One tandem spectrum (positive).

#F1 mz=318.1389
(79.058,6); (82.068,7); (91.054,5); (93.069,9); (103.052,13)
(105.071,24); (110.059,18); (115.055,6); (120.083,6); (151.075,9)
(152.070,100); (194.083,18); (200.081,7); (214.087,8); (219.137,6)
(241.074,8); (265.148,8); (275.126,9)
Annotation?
Fragments with one fitting formula: 115.055 C9H7+, 105.071 C8H9+. No confident formula. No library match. Elutes at 13.7 min.

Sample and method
Source given for the study: vinegar
Acquired on: Agilent 5977B,  TripleTOF5600
This injection: material: commercial vinegar
Project: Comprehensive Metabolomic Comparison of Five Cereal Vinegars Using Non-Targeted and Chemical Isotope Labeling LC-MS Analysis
Keywords: GC-MS, LC-MS
